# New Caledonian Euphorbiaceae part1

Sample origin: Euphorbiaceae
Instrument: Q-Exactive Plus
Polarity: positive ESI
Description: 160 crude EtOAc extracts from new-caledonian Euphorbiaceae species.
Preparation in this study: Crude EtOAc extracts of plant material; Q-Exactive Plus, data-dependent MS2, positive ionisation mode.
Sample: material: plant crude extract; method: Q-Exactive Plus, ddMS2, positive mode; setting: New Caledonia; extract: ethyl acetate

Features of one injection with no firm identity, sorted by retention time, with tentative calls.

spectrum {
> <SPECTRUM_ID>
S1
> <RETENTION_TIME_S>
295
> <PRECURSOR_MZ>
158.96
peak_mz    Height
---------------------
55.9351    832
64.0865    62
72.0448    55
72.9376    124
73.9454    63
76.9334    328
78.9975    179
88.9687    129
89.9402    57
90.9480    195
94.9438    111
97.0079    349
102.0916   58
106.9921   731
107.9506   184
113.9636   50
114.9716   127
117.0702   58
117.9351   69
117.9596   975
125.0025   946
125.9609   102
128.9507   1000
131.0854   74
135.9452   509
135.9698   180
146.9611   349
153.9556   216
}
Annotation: Likely calcium adduct ion: CaC4H2NO2Na+.

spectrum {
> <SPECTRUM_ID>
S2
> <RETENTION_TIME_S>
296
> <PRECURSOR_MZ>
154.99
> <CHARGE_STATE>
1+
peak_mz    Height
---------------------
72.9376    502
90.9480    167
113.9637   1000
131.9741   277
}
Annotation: Reads as inorganic or metal-containing ion.

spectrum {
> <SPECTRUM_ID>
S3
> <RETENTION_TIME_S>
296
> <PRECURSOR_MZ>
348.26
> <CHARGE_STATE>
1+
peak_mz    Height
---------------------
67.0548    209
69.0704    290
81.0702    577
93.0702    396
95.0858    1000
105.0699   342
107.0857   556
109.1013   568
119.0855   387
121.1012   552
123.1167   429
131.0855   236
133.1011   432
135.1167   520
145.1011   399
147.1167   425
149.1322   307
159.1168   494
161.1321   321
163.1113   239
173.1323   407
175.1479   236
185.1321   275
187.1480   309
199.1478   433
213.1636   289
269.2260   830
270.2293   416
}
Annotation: Composition C22H35O3+; not identified further. Likely class: Prenol lipids. The selected precursor is its M+1 isotope peak.

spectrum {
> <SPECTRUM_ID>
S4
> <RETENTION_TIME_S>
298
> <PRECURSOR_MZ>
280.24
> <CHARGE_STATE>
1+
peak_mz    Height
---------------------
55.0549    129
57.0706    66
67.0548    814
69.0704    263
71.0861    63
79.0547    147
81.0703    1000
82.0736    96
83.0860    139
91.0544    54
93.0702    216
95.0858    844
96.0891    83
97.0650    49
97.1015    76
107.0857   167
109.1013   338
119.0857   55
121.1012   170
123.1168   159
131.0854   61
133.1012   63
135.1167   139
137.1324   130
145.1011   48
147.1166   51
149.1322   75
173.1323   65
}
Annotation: Small ions: 149.1322 C11H17+, 137.1324 C10H17+, 119.0857 C9H11+, 109.1013 C8H13+, 107.0857 C8H11+, 97.1015 C7H13+, 95.0858 C7H11+, 93.0702 C7H9+, 91.0544 C7H7+, 83.0860 C6H11+, 81.0703 C6H9+, 79.0547 C6H7+, 71.0861 C5H11+, 69.0704 C5H9+, 67.0548 C5H7+, 57.0706 C4H9+, 55.0549 C4H7+. Formula: undetermined. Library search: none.

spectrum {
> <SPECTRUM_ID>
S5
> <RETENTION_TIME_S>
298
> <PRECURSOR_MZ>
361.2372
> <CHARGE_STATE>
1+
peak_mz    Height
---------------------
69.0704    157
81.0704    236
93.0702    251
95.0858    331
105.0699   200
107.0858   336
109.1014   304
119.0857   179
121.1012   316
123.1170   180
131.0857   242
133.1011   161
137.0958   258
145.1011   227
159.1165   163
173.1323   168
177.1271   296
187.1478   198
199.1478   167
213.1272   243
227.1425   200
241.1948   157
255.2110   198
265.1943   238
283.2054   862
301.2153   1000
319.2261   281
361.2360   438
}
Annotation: Small ions: 173.1323 C13H17+, 159.1165 C12H15+, 145.1011 C11H13+, 131.0857 C10H11+, 119.0857 C9H11+, 109.1014 C8H13+, 107.0858 C8H11+, 105.0699 C8H9+, 95.0858 C7H11+, 93.0702 C7H9+, 81.0704 C6H9+, 69.0704 C5H9+. Formula: undetermined. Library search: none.

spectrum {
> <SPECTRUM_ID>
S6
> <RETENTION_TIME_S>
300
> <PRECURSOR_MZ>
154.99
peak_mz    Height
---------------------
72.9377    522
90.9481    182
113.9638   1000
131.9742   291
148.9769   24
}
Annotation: Reads as inorganic or metal-containing ion.

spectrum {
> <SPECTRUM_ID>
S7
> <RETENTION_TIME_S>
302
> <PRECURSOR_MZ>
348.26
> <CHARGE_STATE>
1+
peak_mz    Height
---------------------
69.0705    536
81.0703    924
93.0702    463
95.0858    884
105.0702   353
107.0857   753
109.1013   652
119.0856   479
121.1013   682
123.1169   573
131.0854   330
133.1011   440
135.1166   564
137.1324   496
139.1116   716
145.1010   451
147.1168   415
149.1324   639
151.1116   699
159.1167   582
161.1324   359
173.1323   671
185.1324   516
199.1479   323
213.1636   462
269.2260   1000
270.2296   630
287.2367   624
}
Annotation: Composition C22H35O3+; not identified further. The selected precursor is its M+1 isotope peak.

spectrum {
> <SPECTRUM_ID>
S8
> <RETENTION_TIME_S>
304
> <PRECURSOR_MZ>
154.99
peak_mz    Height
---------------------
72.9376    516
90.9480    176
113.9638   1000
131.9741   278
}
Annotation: Reads as inorganic or metal-containing ion.

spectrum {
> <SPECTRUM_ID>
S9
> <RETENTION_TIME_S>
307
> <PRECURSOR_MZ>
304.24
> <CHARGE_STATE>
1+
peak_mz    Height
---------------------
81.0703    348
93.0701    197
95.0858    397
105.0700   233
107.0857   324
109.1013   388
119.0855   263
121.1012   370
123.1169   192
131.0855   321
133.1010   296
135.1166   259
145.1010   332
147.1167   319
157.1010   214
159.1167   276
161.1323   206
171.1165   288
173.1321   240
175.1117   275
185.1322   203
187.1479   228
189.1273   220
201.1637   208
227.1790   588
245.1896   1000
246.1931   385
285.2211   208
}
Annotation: Small ions: 171.1165 C13H15+, 161.1323 C12H17+, 159.1167 C12H15+, 157.1010 C12H13+, 145.1010 C11H13+, 131.0855 C10H11+, 119.0855 C9H11+, 109.1013 C8H13+, 107.0857 C8H11+, 105.0700 C8H9+, 95.0858 C7H11+, 93.0701 C7H9+, 81.0703 C6H9+. Formula: undetermined. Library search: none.

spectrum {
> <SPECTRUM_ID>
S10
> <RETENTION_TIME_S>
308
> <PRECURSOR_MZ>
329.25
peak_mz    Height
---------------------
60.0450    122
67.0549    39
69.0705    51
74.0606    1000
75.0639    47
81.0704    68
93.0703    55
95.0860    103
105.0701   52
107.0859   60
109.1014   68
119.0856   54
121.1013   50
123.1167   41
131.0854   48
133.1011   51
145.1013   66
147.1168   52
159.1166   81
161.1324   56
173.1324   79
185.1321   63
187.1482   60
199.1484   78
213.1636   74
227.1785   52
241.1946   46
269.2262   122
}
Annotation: Small ions: 119.0856 C9H11+, 109.1014 C8H13+, 107.0859 C8H11+, 105.0701 C8H9+, 95.0860 C7H11+, 93.0703 C7H9+, 81.0704 C6H9+, 74.0606 C3H8NO+, 69.0705 C5H9+, 60.0450 C2H6NO+. Formula: undetermined. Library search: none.

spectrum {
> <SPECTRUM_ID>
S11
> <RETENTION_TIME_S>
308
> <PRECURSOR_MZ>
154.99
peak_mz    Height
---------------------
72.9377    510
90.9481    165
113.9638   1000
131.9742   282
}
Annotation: Reads as inorganic or metal-containing ion.

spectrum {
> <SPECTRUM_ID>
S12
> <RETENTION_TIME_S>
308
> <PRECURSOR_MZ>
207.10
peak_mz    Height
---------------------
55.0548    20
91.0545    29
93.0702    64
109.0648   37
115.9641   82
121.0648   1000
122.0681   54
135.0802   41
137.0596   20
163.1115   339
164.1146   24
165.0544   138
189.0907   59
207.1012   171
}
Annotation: Small ions: 121.0648 C8H9O+, 93.0702 C7H9+. Formula: undetermined. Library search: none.

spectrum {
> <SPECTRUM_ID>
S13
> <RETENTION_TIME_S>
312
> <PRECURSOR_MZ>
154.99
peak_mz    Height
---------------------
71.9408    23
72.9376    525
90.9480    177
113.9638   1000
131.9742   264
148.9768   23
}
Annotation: Reads as inorganic or metal-containing ion.

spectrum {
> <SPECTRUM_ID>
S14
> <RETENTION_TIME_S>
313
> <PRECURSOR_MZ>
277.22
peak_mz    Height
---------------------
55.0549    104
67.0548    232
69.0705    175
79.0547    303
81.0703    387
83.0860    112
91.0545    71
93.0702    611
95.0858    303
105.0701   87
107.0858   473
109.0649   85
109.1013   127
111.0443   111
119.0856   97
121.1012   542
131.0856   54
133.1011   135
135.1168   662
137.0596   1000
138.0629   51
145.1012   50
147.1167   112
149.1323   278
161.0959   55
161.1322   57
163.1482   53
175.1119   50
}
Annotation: Small ions: 69.0705 C5H9+, 67.0548 C5H7+, 55.0549 C4H7+. Formula: undetermined. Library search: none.

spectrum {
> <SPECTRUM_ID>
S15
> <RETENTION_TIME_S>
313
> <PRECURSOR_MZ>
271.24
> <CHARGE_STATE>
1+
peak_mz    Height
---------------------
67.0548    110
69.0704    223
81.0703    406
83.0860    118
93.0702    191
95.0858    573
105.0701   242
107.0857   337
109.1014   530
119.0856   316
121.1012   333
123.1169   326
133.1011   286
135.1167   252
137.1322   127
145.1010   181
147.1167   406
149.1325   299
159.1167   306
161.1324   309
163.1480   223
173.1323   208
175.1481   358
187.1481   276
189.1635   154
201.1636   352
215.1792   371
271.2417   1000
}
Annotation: Small ions: 173.1323 C13H17+, 163.1480 C12H19+, 161.1324 C12H17+, 159.1167 C12H15+, 149.1325 C11H17+, 145.1010 C11H13+, 137.1322 C10H17+, 109.1014 C8H13+, 107.0857 C8H11+, 95.0858 C7H11+, 93.0702 C7H9+, 83.0860 C6H11+, 81.0703 C6H9+, 69.0704 C5H9+, 67.0548 C5H7+. Formula: undetermined. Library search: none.

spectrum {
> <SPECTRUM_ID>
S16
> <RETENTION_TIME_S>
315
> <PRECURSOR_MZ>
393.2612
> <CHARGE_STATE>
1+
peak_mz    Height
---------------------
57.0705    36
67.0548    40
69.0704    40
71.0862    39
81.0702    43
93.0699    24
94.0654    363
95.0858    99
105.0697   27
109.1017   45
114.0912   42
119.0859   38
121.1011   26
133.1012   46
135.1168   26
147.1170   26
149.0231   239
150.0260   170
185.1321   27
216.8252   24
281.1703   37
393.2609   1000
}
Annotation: Small ions: 119.0859 C9H11+, 114.0912 C6H12NO+, 109.1017 C8H13+, 105.0697 C8H9+, 95.0858 C7H11+, 94.0654 C6H8N+, 93.0699 C7H9+, 81.0702 C6H9+, 71.0862 C5H11+, 69.0704 C5H9+, 67.0548 C5H7+, 57.0705 C4H9+. Formula: undetermined. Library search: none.

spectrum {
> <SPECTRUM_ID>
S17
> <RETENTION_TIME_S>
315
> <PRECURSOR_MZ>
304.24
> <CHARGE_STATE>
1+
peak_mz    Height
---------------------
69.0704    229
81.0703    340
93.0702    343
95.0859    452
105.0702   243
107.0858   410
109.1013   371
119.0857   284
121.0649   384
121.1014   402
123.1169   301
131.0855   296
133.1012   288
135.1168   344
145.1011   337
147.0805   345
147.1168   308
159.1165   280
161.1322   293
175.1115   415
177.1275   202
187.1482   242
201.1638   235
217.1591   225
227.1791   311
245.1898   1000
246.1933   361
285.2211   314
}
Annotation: Small ions: 161.1322 C12H17+, 159.1165 C12H15+, 145.1011 C11H13+, 131.0855 C10H11+, 121.0649 C8H9O+, 119.0857 C9H11+, 109.1013 C8H13+, 107.0858 C8H11+, 105.0702 C8H9+, 95.0859 C7H11+, 93.0702 C7H9+, 81.0703 C6H9+, 69.0704 C5H9+. Formula: undetermined. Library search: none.

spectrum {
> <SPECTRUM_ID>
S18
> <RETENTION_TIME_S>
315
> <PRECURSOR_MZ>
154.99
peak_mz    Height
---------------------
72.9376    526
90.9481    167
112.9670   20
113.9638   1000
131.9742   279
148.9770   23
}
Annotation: Reads as inorganic or metal-containing ion.

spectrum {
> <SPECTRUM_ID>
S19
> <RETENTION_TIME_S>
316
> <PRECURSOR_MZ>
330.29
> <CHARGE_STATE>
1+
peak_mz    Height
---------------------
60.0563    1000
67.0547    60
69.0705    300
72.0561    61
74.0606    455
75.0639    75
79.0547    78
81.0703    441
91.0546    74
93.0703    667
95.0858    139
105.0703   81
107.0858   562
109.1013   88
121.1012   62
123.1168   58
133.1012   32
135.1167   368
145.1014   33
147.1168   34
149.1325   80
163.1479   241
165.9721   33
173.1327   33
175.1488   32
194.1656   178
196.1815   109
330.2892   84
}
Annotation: Small ions: 163.1479 C12H19+, 149.1325 C11H17+, 109.1013 C8H13+, 107.0858 C8H11+, 105.0703 C8H9+, 95.0858 C7H11+, 93.0703 C7H9+, 91.0546 C7H7+, 81.0703 C6H9+, 79.0547 C6H7+, 74.0606 C3H8NO+, 72.0561 C2H6N3+, 69.0705 C5H9+, 67.0547 C5H7+. Formula: undetermined. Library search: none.
